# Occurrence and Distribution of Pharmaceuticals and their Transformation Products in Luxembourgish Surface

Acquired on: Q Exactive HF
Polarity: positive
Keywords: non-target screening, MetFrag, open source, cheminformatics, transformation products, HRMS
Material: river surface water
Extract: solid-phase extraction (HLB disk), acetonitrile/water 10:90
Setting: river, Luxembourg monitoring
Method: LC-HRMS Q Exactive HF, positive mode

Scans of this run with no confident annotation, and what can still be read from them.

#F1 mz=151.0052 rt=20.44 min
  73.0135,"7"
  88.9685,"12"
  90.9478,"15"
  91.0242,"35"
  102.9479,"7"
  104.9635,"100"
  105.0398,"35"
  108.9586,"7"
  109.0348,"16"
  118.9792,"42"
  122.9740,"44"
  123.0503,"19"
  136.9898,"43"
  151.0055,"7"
Probably not a sample metabolite as such: iron adduct ion, FeC3H11O3+. Estimated probability 0.97.

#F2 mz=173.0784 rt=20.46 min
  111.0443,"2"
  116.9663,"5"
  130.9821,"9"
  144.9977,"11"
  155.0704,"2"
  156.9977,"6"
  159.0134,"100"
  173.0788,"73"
Tentative composition C6H14NaO4+. This ion alone may not settle the call. Much of the strong signal is not assigned to this ion.

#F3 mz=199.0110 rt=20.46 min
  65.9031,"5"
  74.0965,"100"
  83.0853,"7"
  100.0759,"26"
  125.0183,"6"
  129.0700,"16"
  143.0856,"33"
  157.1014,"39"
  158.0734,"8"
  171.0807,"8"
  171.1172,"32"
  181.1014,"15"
Probably not a sample metabolite as such: nickel adduct ion, NiC4H13O5+. A better scan would help confirm this. Estimated probability 0.72.

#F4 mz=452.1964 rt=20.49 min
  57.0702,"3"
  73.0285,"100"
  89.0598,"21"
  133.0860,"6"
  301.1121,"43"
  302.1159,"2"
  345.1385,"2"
Candidate ion formulas, none certain: C19H36NO7P2+ (score 0.70, explains 100%). The first would be C19H35NO7P2 as [M+H]+. Under C19H36NO7P2+: peaks explained: 301.1121 C14H23O3P2+, 133.0860 C6H13O3+, 89.0598 C4H9O2+, 73.0285 C3H5O2+. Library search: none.

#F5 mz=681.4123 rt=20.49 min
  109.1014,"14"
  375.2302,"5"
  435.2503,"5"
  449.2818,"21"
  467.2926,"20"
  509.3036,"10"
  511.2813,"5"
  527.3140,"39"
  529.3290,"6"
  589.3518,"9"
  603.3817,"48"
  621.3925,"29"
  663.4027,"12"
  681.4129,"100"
Losses from the precursor: H2O to 663.4027, C2H4O2 to 621.3925. Main product ions: 467.2926 C31H40NaO2+, 449.2818 C31H38NaO+, 109.1014 C8H13+. Tentatively Fucoxanthin, CC(=O)OC1CC(C)(C)C(=C=CC(C)=CC=CC(C)=CC=CC=C(C)C=CC=C(C)C(=O)CC23OC2(C)CC(O)CC3(C)C)C(C)(O)C1 (C42H58O6, [M+Na]+). Class: Prenol lipids. Estimated probability 0.57.
Chance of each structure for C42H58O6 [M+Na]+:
- Fucoxanthin, CC(=O)OC1CC(C)(C)C(=C=CC(C)=CC=CC(C)=CC=CC=C(C)C=CC=C(C)C(=O)CC23OC2(C)CC(O)CC3(C)C)C(C)(O)C1 (57%)
- something else (43%)

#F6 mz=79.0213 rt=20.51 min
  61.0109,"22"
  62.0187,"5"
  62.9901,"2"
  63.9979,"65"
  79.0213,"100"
Losses from the precursor: H2O to 61.0109. Best structure, with high confidence: Dimethyl sulfoxide, C[S+](C)[O-] (C2H6OS, [M+H]+). Estimated probability 0.90.
Chance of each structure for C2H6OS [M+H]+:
- Dimethyl sulfoxide, C[S+](C)[O-] (90%)
- something else (10%)

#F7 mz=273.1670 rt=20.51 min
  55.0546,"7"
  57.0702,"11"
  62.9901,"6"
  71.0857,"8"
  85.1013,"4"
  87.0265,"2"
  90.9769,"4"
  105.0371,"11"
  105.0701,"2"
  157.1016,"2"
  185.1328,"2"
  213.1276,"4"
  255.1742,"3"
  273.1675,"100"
Small ions: 157.1016 C12H13+, 85.1013 C6H13+, 71.0857 C5H11+, 57.0702 C4H9+, 55.0546 C4H7+. No confident formula. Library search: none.

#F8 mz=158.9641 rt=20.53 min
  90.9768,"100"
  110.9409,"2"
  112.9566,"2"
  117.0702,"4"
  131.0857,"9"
Likely inorganic or metal-containing ion. Estimated probability 0.80.

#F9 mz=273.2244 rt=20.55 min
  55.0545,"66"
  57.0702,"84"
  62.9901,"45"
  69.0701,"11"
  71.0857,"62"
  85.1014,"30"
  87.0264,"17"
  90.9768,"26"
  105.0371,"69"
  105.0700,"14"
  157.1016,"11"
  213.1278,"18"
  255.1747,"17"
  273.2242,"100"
Main product ions: 105.0371 C4H9OS+, 71.0857 C5H11+, 57.0702 C4H9+, 55.0545 C4H7+. Ion C16H33OS+, likely [M+H]+ of C16H32OS; structure open. Estimated probability 0.77.

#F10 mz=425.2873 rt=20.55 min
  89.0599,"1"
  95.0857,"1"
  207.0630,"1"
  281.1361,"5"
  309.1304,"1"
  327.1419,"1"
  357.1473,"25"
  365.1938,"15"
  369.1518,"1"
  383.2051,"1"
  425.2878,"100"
Ion formula C22H42NaO6+; adduct and structure open. This ion alone may not settle the call.

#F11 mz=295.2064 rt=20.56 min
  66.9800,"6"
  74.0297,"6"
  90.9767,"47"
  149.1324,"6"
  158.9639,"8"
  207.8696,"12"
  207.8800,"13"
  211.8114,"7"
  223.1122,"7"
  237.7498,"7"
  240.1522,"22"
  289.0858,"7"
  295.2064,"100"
Tentative composition C16H32NaOS+. This ion alone may not settle the call.

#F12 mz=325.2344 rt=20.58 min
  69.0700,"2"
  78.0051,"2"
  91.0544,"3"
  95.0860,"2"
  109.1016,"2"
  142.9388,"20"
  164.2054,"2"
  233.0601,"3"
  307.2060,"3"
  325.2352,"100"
Ion formula C17H34NaO4+; adduct and structure open. This ion alone may not settle the call.

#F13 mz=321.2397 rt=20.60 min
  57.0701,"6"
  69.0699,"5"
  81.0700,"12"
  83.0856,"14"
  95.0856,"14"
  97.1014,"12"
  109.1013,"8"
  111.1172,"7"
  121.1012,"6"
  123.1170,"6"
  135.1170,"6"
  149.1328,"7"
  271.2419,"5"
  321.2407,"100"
Tentative composition C18H34NaO3+. Estimated probability 0.50.

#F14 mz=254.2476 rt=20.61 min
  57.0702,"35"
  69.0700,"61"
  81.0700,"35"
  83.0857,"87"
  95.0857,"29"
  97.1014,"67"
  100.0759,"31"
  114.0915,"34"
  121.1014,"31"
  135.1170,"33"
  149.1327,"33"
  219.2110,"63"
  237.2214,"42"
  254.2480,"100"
Losses from the precursor: NH3 to 237.2214, H2O + NH3 to 219.2110. Ion C16H32NO+, likely [M+H]+ of C16H31NO; structure open. Class: Fatty Acyls. Estimated probability 0.75.

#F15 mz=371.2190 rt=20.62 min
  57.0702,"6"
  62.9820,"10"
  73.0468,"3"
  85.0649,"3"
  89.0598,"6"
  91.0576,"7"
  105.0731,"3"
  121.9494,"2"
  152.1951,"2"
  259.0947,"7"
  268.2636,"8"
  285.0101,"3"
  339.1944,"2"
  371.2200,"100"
Losses from the precursor: CH4O to 339.1944. Tentative composition C21H32NaO4+. A better scan would help confirm this.

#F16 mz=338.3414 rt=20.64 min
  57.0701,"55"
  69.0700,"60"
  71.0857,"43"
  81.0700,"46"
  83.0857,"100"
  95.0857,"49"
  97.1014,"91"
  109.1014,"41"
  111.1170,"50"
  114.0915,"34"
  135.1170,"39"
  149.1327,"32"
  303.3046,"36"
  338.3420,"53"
Losses from the precursor: H2O + NH3 to 303.3046. Peaks explained: 97.1014 C7H13+, 83.0857 C6H11+. Ion C22H44NO+, likely [M+H]+ of C22H43NO; structure open. Class: Fatty Acyls. Estimated probability 0.95.

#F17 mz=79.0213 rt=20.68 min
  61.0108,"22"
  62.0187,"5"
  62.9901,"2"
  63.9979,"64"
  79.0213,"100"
Losses from the precursor: H2O to 61.0108. Best structure, with high confidence: Dimethyl sulfoxide, C[S+](C)[O-] (C2H6OS, [M+H]+). Estimated probability 0.90.
Chance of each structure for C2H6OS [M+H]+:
- Dimethyl sulfoxide, C[S+](C)[O-] (90%)
- something else (10%)

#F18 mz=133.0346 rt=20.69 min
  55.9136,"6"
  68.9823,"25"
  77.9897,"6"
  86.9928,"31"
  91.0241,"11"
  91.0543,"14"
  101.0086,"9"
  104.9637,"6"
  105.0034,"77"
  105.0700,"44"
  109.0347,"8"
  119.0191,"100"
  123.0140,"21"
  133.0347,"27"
Probably not a sample metabolite as such: magnesium adduct ion, MgC3H9O4+. Estimated probability 0.83.

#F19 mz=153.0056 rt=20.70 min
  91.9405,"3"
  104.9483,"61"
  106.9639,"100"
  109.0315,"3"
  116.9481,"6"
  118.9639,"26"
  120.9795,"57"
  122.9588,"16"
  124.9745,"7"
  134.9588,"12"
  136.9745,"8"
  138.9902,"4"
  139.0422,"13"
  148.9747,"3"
Likely inorganic or metal-containing ion. Estimated probability 0.80.

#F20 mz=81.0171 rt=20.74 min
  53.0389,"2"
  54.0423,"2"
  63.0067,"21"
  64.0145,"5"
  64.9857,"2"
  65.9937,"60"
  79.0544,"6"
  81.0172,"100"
Losses from the precursor: H2O to 63.0067. No confident formula. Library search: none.

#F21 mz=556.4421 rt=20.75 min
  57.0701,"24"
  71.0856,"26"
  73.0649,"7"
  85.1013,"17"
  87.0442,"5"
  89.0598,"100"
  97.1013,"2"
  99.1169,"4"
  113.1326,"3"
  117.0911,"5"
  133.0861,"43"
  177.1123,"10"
[M+NH4]+ of C28H58O9; probably Octaethylene glycol monododecyl ether, CCCCCCCCCCCCOCCOCCOCCOCCOCCOCCOCCOCCO or a near isomer. Class: Organooxygen compounds. Estimated probability 0.74.
Chance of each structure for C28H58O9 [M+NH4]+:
- Octaethylene glycol monododecyl ether, CCCCCCCCCCCCOCCOCCOCCOCCOCCOCCOCCOCCO (74%)
- something else (26%)

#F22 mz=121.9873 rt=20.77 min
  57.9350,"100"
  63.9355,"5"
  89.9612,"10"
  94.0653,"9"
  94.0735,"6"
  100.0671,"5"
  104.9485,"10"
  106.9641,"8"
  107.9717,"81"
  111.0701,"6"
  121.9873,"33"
Likely inorganic or metal-containing ion. Estimated probability 0.80.

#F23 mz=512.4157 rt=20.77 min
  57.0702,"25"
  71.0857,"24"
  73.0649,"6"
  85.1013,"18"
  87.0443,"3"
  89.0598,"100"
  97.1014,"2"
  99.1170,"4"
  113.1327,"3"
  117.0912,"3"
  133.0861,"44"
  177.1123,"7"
[M+NH4]+ of C26H54O8; a weak lead is Dodecylheptaglycol, CCCCCCCCCCCCOCCOCCOCCOCCOCCOCCOCCO or something close to it. Class: Organooxygen compounds. Estimated probability 0.53.
Chance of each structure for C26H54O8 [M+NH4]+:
- Dodecylheptaglycol, CCCCCCCCCCCCOCCOCCOCCOCCOCCOCCOCCO (53%)
- something else (47%)

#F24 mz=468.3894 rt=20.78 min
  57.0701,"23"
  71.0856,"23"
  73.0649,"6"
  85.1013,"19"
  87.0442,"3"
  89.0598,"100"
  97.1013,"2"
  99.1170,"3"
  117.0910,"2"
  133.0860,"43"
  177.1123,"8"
[M+NH4]+ of C24H50O7; a weak lead is Hexaethylene glycol monododecyl ether, CCCCCCCCCCCCOCCOCCOCCOCCOCCOCCO or something close to it. Estimated probability 0.57.
Chance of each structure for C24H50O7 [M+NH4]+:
- Hexaethylene glycol monododecyl ether, CCCCCCCCCCCCOCCOCCOCCOCCOCCOCCO (57%)
- something else (43%)

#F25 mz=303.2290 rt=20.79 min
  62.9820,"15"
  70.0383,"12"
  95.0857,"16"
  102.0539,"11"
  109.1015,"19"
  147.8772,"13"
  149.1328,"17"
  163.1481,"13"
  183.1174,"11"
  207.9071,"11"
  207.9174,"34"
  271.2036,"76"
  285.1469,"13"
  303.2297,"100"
Losses from the precursor: CH4O to 271.2036. Tentative composition C18H32NaO2+. A better scan would help confirm this.

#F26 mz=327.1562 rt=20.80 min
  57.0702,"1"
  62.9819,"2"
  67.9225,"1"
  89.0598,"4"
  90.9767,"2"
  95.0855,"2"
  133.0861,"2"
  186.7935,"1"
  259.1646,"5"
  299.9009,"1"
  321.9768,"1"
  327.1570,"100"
Tentative composition C18H24NaO4+. A better scan would help confirm this.

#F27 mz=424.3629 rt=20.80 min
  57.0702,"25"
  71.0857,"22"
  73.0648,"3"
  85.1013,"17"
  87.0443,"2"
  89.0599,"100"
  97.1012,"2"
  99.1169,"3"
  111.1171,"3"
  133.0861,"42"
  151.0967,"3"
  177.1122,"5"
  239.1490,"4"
[M+NH4]+ of C22H46O6; a weak lead is Laureth-5, CCCCCCCCCCCCOCCOCCOCCOCCOCCO or something close to it. Class: Organooxygen compounds. Estimated probability 0.69.
Chance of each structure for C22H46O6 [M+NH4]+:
- Laureth-5, CCCCCCCCCCCCOCCOCCOCCOCCOCCO (69%)
- CCCCCC(C)CCCCCOCCOCCOCCOCCOCCO (7%)
- CCCCCCCCC(C)CCOCCOCCOCCOCCOCCO (6%)
- CCCCCCC(C)CCCCOCCOCCOCCOCCOCCO (3%)
- something else (15%)

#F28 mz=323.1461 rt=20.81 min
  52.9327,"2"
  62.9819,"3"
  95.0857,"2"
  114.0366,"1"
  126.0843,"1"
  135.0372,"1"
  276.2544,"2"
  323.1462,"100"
Tentative composition C15H24NaO6+. A better scan would help confirm this.

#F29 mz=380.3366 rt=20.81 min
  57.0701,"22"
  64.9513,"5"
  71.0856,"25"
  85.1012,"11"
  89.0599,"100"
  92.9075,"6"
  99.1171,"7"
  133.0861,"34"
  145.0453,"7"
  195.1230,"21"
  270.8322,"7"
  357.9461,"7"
Peaks explained: 195.1230 C8H19O5+, 99.1171 C7H15+, 85.1012 C6H13+, 71.0856 C5H11+, 57.0701 C4H9+. [M+NH4]+ of C20H42O5; probably 3,6,9,12-Tetraoxatetracosan-1-ol, CCCCCCCCCCCCOCCOCCOCCOCCO or a near isomer. Class: Organooxygen compounds. Estimated probability 0.79.
Chance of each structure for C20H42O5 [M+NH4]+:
- 3,6,9,12-Tetraoxatetracosan-1-ol, CCCCCCCCCCCCOCCOCCOCCOCCO (79%)
- 2-[2-[2-[2-(5-methylundecoxy)ethoxy]ethoxy]ethoxy]ethanol, CCCCCCC(C)CCCCOCCOCCOCCOCCO (5%)
- something else (16%)
